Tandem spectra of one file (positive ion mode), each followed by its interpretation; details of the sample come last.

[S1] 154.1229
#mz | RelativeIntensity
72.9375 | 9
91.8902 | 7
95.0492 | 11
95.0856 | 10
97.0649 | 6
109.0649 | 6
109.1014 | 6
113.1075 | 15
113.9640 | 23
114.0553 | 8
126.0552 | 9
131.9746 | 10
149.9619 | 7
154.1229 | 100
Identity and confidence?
Ion formula probably C9H16NO+. tR 5.2 min.

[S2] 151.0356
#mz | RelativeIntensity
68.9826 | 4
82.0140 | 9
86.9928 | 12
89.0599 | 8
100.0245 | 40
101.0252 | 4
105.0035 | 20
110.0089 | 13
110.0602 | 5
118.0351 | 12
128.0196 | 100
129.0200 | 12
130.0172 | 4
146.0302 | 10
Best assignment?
Likely magnesium adduct ion: MgC5H7N2O2+. (p = 0.79). tR 5.2 min.

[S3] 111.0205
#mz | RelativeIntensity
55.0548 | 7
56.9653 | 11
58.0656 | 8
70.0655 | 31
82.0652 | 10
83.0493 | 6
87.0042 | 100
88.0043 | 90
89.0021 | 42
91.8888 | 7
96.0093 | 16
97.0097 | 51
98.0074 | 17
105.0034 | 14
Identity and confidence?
Unknown. tR 5.2 min.

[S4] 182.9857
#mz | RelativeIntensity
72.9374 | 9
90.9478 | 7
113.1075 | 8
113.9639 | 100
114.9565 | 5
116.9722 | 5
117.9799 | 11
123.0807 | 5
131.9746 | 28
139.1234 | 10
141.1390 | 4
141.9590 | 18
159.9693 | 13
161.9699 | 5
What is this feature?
Likely inorganic or metal-containing ion. (p = 0.80). tR 5.3 min.

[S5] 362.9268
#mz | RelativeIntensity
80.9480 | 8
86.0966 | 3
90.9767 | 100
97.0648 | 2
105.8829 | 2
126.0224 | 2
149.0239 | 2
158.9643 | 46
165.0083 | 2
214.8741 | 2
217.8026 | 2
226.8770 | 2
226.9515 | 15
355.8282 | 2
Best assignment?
Likely salt cluster ion: C5H5O10Na6+. (p = 0.94). tR 5.3 min.

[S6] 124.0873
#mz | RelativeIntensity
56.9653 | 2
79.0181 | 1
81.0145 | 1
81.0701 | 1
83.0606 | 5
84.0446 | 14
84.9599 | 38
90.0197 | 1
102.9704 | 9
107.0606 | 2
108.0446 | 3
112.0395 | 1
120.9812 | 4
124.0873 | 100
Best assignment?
Ion formula probably C6H10N3+. The call may need more than this one scan. tR 5.3 min.

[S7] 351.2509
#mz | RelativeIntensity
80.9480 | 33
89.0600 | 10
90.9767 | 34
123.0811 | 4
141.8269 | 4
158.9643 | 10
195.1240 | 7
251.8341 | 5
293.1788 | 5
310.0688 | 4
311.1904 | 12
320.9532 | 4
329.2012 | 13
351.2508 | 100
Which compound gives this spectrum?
Ion formula probably C19H36NaO4+. This scan alone may not settle the call. tR 5.3 min.

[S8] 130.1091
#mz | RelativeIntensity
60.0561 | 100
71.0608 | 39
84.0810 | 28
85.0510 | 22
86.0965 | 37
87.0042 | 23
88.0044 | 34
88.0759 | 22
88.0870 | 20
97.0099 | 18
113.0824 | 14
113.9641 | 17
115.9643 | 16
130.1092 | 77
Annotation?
C4H12N5+; most likely C4H11N5 as [M+H]+. No structure assigned. tR 5.3 min.

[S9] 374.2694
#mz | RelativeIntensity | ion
57.0704 | 7 | C4H9+
67.0546 | 9 | C5H7+
74.0967 | 10 | C4H12N+
81.0701 | 9 | C6H9+
90.9767 | 16 | 
95.0856 | 7 | C7H11+
107.0493 | 10 | C7H7O+
123.0443 | 100 | C7H7O2+
124.0478 | 7 | 
149.0600 | 14 | C9H9O2+
163.0756 | 22 | C10H11O2+
301.1799 | 21 | C19H25O3+ (loss of C4H11N)
317.2069 | 31 | 
374.2693 | 77 | C23H36NO3+ precursor
Best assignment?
C23H36NO3+; most likely C23H35NO3 as [M+H]+. No structure assigned. Class: Phenols. (p = 0.87). tR 5.3 min.

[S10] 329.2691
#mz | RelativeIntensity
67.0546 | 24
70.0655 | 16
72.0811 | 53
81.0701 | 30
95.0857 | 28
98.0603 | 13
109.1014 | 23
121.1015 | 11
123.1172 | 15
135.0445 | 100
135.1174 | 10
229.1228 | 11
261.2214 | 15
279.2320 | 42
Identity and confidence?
Low-mass fragments fit 123.1172 C9H15+, 121.1015 C9H13+, 109.1014 C8H13+, 98.0603 C5H8NO+, 95.0857 C7H11+, 81.0701 C6H9+, 72.0811 C4H10N+, 70.0655 C4H8N+, 67.0546 C5H7+. tR 5.3 min.

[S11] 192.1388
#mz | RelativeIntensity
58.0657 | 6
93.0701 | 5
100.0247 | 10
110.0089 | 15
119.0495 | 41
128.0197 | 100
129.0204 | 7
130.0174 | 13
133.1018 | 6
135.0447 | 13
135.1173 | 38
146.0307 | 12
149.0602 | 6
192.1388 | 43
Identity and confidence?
Ion formula probably C12H18NO+. Much of the strong signal is not assigned to this ion. tR 5.4 min.

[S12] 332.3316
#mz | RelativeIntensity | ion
58.0656 | 17 | C3H8N+
74.0968 | 7 | C4H12N+
81.0702 | 3 | C6H9+
87.9301 | 3 | 
91.0544 | 55 | C7H7+
92.0578 | 5 | 
97.0650 | 4 | 
115.0759 | 3 | 
128.9540 | 15 | 
135.0444 | 23 | 
149.0602 | 6 | 
240.2687 | 30 | C16H34N+ (loss of C7H8)
241.2723 | 7 | 
332.3315 | 100 | C23H42N+ precursor
Best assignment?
Composition C23H42N+; not identified further. Class: Benzene and substituted derivatives. This scan alone may not settle the call. (p = 0.97). tR 5.4 min.

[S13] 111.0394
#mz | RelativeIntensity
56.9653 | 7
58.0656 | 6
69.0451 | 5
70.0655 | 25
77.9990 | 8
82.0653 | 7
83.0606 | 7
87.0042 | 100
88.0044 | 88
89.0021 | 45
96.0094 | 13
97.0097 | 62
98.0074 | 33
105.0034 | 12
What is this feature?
Unassigned. tR 5.4 min.

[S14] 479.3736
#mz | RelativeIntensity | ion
69.0703 | 6 | C5H9+
80.9481 | 9 | 
81.0701 | 14 | C6H9+
86.0968 | 6 | 
90.9769 | 13 | 
95.0858 | 9 | C7H11+
104.1073 | 12 | 
165.0912 | 100 | C10H13O2+
166.0947 | 12 | 
205.1228 | 13 | C13H17O2+
216.9232 | 6 | 
292.7598 | 7 | 
308.2954 | 16 | 
425.3404 | 7 | 
Best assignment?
C29H51O5+; most likely C29H50O5 as [M+H]+. No structure assigned. Class: Prenol lipids. (p = 0.87). tR 5.4 min.
Candidates for C29H50O5 [M+H]+, with the chance of each: Cc1c(C)c2c(c(C)c1O)CCC(C)(CCCC(C)CCCC(C)(O)CCC(O)C(C)(C)O)O2 0.30; Cc1c(C)c2c(c(C)c1O)CCC(C)(CCCC(CO)CCCC(CO)CCCC(C)CO)O2 0.10; CCC(O)C(O)CCC(C)(O)CCCC(C)CCCC1(C)CCc2c(C)c(O)c(C)c(C)c2O1 0.08; not listed 0.52

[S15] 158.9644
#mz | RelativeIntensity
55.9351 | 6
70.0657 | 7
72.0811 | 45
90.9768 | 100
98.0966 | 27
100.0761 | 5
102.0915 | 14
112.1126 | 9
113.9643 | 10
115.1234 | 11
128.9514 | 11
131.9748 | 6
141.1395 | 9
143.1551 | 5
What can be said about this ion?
Likely inorganic or metal-containing ion. This scan alone may not settle the call. (p = 0.78). tR 5.4 min.

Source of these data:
Organism: Homo sapiens
Instrument: Q Exactive
Preparation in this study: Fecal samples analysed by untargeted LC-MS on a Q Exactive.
Clinical group: inflammatory bowel disease
Material: feces
Title: IBD Stool Samples Metabolomics
